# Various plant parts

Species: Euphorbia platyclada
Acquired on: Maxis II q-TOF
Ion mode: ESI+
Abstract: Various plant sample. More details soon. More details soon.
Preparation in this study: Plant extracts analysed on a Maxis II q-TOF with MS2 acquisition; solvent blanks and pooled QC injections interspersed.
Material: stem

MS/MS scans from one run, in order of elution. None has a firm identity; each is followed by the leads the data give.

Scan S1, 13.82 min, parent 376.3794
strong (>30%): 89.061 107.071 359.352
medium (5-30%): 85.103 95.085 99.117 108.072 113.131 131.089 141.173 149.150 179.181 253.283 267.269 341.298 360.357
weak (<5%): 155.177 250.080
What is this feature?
Losses from the precursor: NH3 to 359.352. By mass alone: 113.131 C8H17+, 99.117 C7H15+, 89.061 C4H9O2+. Often a marker: 89.061 (polyethylene glycol unit); isomers are possible. No confident formula. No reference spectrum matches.

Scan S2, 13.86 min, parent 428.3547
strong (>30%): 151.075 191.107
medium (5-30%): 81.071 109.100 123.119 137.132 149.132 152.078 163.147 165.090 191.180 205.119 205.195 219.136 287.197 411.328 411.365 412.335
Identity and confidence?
Likely gamma-Tocotrienol, CC(C)=CCCC(C)=CCCC(C)=CCCC1(C)CCc2cc(O)c(C)c(C)c2O1 or a close isomer (C28H42O2, [M+NH4]+). Class: Prenol lipids. Confidence 0.77.
Chance of each structure for C28H42O2 [M+NH4]+: gamma-Tocotrienol, CC(C)=CCCC(C)=CCCC(C)=CCCC1(C)CCc2cc(O)c(C)c(C)c2O1 18%; beta-Tocotrienol, CC(C)=CCCC(C)=CCCC(C)=CCCC1(C)CCc2c(C)c(O)cc(C)c2O1 18%; CC(C)=CCCC(C)=CCCC(C)=CCCC1(C)CCc2c(cc(C)c(O)c2C)O1 4%; COc1ccc2c(c1C)CCC(C)(CCC=C(C)CCC=C(C)CCC=C(C)C)O2 3%; something else 57%
Fragment ions: 411.328 C28H43O2+ (NH3 lost); 219.136 C14H19O2+; 205.195 C15H25+; 191.107 C12H15O2+; 165.090 C10H13O2+; 151.075 C9H11O2+; 137.132 C10H17+; 109.100 C8H13+; 81.071 C6H9+

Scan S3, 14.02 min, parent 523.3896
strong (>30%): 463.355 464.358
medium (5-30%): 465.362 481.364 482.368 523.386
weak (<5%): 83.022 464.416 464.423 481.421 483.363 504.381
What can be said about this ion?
Candidate ion formulas, none certain: C33H51N2O3+ (84% of fragment height). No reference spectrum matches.

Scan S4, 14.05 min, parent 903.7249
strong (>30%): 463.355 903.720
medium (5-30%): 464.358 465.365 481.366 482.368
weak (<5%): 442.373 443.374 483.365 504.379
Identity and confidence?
Best ion formula, uncertain: C60H96NaO4+. Confidence 0.85.
Fragment ions: 903.720 C60H96NaO4+ (precursor); 465.365 C30H50NaO2+

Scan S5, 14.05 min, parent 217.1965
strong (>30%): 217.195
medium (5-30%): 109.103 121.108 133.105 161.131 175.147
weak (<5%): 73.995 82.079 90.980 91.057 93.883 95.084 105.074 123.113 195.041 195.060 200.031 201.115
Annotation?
Composition C16H25+; not identified further. A better scan would help confirm this.

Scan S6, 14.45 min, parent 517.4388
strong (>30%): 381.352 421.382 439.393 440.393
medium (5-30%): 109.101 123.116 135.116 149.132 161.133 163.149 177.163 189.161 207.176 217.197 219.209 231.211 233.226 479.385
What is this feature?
Losses from the precursor: C6H6 to 439.393. Candidate ion formulas, none certain: C32H57N2O3+ (95% of fragment height). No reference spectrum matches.

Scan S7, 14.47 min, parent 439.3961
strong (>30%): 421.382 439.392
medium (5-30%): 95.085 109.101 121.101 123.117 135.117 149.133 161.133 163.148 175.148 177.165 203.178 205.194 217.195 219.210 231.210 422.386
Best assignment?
Composition C31H51O+; not identified further. A better scan would help confirm this. Confidence 0.92.
Fragment ions: 439.392 C31H51O+ (precursor); 421.382 C31H49+ (H2O lost); 231.210 C17H27+; 219.210 C16H27+; 217.195 C16H25+; 205.194 C15H25+; 177.165 C13H21+; 175.148 C13H19+; 161.133 C12H17+; 109.101 C8H13+; 95.085 C7H11+

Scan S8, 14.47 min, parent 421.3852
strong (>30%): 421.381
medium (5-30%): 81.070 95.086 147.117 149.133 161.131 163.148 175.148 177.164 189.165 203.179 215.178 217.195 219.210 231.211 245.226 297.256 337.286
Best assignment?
Best ion formula, uncertain: C31H49+. Confidence 0.82.
Fragment ions: 421.381 C31H49+ (precursor); 337.286 C25H37+ (C6H12 lost); 297.256 C22H33+ (C9H16 lost); 245.226 C18H29+ (C13H20 lost); 231.211 C17H27+ (C14H22 lost); 219.210 C16H27+; 217.195 C16H25+; 215.178 C16H23+; 189.165 C14H21+; 177.164 C13H21+; 175.148 C13H19+; 161.131 C12H17+; 147.117 C11H15+; 95.086 C7H11+; 81.070 C6H9+

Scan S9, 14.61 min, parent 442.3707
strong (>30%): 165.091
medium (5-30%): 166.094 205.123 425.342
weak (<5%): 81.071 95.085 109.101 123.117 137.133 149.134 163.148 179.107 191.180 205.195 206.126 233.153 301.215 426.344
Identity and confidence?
Tentatively alpha-Tocotrienol, CC(C)=CCCC(C)=CCCC(C)=CCCC1(C)CCc2c(C)c(O)c(C)c(C)c2O1 or a related isomer (C29H44O2, [M+NH4]+). Class: Prenol lipids. Confidence 0.52.
Chance of each structure for C29H44O2 [M+NH4]+: alpha-Tocotrienol, CC(C)=CCCC(C)=CCCC(C)=CCCC1(C)CCc2c(C)c(O)c(C)c(C)c2O1 48%; COc1cc2c(c(C)c1C)OC(C)(CCC=C(C)CCC=C(C)CCC=C(C)C)CC2 3%; something else 49%
Fragment ions: 425.342 C29H45O2+ (NH3 lost); 233.153 C15H21O2+; 205.123 C13H17O2+; 165.091 C10H13O2+; 137.133 C10H17+

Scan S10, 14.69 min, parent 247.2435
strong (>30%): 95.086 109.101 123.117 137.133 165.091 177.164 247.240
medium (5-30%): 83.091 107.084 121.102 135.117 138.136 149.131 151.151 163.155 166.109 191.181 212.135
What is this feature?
Best ion formula, uncertain: C18H31+. Confidence 0.57.
Fragment ions: 247.240 C18H31+ (precursor); 177.164 C13H21+ (C5H10 lost); 137.133 C10H17+ (C8H14 lost); 109.101 C8H13+ (C10H18 lost); 107.084 C8H11+ (C10H20 lost); 95.086 C7H11+ (C11H20 lost)

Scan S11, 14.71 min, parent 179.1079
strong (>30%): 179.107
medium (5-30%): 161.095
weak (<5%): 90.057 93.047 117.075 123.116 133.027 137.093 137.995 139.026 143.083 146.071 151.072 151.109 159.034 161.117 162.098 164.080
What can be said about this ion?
Ion C11H15O2+, likely [M+H]+ of C11H14O2; structure open.

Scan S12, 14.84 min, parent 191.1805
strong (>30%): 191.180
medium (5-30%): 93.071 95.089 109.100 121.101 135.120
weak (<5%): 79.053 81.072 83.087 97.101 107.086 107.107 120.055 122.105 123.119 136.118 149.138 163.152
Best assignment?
Best ion formula, uncertain: C14H23+. A better scan would help confirm this.

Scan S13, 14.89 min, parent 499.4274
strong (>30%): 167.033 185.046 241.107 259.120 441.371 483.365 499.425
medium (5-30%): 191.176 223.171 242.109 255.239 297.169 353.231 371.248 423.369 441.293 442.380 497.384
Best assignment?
Best ion formula, uncertain: C32H55N2O2+. Another ion of the same compound would help confirm this. Much of the strong signal is not assigned to this ion.

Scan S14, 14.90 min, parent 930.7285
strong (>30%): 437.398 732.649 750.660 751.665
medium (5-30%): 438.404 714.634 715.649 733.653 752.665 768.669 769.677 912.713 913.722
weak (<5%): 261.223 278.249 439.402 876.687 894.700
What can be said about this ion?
Losses from the precursor: H2O to 912.713, C6H10O5 to 768.669, C6H12O6 to 750.660. No confident formula. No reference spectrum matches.

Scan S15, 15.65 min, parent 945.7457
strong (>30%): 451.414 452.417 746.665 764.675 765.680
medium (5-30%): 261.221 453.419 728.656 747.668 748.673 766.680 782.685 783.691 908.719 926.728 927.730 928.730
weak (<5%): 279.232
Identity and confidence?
Losses from the precursor: H2O to 927.730, C6H10O5 to 783.691, C6H12O6 to 765.680. No confident formula. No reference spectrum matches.

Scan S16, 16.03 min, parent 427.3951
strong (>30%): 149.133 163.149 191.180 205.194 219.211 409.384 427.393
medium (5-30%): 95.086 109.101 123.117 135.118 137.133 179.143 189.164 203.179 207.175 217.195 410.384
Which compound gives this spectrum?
Composition C30H51O+; not identified further. A better scan would help confirm this. Confidence 0.97.
Fragment ions: 427.393 C30H51O+ (precursor); 409.384 C30H49+ (H2O lost); 219.211 C16H27+; 217.195 C16H25+; 207.175 C14H23O+; 205.194 C15H25+; 189.164 C14H21+; 179.143 C12H19O+; 137.133 C10H17+; 109.101 C8H13+; 95.086 C7H11+

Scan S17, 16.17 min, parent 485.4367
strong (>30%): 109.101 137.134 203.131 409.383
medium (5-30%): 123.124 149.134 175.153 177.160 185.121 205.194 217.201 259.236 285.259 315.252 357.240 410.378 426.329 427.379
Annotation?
Best ion formula, uncertain: C33H57O2+. A better scan would help confirm this. Much of the strong signal is not assigned to this ion.

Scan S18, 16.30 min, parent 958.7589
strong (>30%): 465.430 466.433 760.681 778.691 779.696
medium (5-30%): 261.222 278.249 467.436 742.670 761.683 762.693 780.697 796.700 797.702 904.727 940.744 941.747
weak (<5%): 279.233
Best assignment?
Losses from the precursor: H2O to 940.744, C6H10O5 to 796.700, C6H12O6 to 778.691. No confident formula. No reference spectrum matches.

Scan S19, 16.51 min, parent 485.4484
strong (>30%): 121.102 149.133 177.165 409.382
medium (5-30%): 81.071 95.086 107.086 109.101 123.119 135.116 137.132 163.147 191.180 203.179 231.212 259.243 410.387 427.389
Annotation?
Best ion formula, uncertain: C32H57N2O+. Another ion of the same compound would help confirm this. Confidence 0.87.
Fragment ions: 427.389 C30H51O+ (C2H6N2 lost); 409.382 C30H49+ (C2H8N2O lost); 259.243 C19H31+; 231.212 C17H27+; 177.165 C13H21+; 137.132 C10H17+; 109.101 C8H13+; 107.086 C8H11+; 95.086 C7H11+; 81.071 C6H9+

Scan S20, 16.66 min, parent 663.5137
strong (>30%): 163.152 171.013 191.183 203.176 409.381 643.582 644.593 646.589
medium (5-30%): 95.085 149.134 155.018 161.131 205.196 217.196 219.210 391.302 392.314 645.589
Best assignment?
No confident formula. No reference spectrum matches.

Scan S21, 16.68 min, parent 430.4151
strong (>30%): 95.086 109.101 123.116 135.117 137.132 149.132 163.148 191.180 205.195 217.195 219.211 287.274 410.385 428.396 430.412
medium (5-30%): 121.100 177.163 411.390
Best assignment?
No confident formula. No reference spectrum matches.

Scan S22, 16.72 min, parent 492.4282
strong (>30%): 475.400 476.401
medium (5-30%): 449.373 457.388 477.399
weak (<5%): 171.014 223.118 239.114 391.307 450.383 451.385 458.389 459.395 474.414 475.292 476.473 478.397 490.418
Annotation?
Losses from the precursor: NH3 to 475.400. No confident formula. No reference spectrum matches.

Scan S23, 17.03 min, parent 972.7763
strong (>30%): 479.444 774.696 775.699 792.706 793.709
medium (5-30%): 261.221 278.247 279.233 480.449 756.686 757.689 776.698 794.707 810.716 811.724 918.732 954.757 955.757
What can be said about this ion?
Losses from the precursor: NH3 to 955.757, C6H10O5 to 810.716, C6H12O6 to 792.706. No confident formula. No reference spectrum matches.

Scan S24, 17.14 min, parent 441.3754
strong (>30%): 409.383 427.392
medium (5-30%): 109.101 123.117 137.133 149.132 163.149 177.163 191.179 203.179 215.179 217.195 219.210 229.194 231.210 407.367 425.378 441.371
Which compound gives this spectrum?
Composition C30H49O2+; not identified further.

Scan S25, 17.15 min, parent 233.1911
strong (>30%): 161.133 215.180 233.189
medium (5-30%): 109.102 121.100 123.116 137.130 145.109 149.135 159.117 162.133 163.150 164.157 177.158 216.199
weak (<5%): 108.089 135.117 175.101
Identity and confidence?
Ion C16H25O+, likely [M+H]+ of C16H24O; structure open. Confidence 0.70.
Fragment ions: 233.189 C16H25O+ (precursor); 215.180 C16H23+ (H2O lost); 161.133 C12H17+ (C4H8O lost); 159.117 C12H15+ (C4H10O lost); 109.102 C8H13+ (C8H12O lost)
